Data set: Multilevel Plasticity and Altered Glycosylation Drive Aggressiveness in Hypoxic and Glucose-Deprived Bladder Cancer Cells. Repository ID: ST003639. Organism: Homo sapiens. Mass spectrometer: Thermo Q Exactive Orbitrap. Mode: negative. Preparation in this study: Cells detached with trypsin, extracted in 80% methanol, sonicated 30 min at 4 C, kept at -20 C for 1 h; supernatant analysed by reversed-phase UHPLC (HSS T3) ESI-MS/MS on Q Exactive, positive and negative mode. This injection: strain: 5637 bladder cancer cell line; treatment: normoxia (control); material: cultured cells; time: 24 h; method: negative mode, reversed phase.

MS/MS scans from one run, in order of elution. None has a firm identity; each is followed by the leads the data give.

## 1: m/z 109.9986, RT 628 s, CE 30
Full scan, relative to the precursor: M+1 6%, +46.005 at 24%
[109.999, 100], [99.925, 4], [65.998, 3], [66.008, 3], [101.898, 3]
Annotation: Likely inorganic or metal-containing ion. A better scan would help confirm this.

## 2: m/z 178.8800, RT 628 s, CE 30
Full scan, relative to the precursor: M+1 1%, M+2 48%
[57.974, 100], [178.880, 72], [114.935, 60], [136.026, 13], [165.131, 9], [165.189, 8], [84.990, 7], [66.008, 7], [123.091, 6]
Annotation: Likely inorganic or metal-containing ion.

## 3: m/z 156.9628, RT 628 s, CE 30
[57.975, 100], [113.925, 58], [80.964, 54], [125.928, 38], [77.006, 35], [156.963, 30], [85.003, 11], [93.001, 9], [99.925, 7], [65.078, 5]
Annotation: Likely inorganic or metal-containing ion. The spectrum may be mixed.

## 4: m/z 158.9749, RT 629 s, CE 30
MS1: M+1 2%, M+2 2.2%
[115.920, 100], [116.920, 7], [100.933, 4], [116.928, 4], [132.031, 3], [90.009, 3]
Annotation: Likely inorganic or metal-containing ion.

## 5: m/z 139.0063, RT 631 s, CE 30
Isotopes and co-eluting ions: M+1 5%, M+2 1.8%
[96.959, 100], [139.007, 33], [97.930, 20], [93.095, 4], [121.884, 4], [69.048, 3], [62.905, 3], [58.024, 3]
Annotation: Likely inorganic or metal-containing ion.

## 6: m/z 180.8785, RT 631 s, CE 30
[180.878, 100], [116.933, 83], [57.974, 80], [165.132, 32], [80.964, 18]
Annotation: Likely inorganic or metal-containing ion.

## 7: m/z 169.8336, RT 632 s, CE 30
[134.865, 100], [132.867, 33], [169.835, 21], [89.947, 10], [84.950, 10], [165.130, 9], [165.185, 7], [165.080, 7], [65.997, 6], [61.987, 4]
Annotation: Likely inorganic or metal-containing ion.

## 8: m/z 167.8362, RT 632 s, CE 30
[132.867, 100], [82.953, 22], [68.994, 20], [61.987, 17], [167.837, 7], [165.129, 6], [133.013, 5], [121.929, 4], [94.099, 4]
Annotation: Likely inorganic or metal-containing ion.

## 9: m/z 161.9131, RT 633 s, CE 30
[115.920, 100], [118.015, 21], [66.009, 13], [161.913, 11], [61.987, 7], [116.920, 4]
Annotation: Likely inorganic or metal-containing ion.

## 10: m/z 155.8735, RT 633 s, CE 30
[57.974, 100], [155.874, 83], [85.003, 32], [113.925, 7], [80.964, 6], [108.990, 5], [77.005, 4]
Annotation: Likely inorganic or metal-containing ion. A better scan would help confirm this.

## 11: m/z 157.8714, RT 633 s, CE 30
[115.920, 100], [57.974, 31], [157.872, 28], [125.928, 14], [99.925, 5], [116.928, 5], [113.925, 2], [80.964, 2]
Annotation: Likely inorganic or metal-containing ion.

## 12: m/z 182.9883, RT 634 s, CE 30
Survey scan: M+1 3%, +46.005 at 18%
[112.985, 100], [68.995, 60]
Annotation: Tentative composition C3HF6O2-.
Peak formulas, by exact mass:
- 68.995: CF3- loss of C2HF3O2
- 112.985: C2F3O2- loss of CHF3

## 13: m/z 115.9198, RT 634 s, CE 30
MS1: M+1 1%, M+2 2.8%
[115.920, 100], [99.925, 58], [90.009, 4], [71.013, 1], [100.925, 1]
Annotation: Likely inorganic or metal-containing ion.

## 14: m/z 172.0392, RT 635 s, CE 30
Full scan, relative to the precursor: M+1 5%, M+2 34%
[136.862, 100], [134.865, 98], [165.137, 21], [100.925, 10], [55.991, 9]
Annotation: Likely inorganic or metal-containing ion. A better scan would help confirm this.

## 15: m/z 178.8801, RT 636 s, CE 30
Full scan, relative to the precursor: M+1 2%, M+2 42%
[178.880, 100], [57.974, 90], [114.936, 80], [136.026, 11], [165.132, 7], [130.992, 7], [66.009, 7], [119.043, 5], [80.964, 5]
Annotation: Likely inorganic or metal-containing ion.

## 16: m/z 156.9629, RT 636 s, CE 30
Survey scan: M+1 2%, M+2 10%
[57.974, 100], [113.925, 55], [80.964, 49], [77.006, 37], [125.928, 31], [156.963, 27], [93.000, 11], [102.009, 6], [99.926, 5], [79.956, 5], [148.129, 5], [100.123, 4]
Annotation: Likely inorganic or metal-containing ion.

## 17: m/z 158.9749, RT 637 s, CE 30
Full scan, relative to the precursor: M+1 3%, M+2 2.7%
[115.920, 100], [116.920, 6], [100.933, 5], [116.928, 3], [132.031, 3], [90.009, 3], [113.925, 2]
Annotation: Likely inorganic or metal-containing ion.

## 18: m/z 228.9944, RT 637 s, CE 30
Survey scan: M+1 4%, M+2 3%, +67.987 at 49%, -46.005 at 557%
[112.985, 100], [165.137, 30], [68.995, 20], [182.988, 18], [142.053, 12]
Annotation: Tentative composition C4H3F6O4-.
Peak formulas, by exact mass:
- 68.995: CF3- loss of C3H3F3O4
- 112.985: C2F3O2- loss of C2H3F3O2
- 182.988: C3HF6O2- loss of CH2O2

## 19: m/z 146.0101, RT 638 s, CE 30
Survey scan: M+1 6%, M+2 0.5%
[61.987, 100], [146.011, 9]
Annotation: Formula candidates: C4H4NO5- (score 0.85, explains 68%). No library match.

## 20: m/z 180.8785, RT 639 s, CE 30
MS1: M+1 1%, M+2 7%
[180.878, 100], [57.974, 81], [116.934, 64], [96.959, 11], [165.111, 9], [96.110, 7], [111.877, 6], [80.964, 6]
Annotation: Likely inorganic or metal-containing ion.

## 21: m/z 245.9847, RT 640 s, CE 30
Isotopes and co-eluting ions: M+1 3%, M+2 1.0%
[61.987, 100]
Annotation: Likely inorganic or metal-containing ion.

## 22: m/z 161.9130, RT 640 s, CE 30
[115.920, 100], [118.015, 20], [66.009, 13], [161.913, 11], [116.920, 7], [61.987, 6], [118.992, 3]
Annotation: Likely inorganic or metal-containing ion.

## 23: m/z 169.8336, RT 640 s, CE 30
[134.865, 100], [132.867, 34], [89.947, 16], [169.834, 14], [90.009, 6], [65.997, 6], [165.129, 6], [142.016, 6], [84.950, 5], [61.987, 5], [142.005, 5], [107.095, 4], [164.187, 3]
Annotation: Likely inorganic or metal-containing ion.

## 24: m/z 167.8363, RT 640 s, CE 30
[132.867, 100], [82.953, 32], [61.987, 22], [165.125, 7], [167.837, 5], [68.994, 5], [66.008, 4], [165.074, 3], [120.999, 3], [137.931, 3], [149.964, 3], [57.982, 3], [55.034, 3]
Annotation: Likely inorganic or metal-containing ion.

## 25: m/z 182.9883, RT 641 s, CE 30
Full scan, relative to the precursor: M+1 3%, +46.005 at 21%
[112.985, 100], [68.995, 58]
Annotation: Tentative composition C3HF6O2-.
Peak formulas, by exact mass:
- 68.995: CF3- loss of C2HF3O2
- 112.985: C2F3O2- loss of CHF3
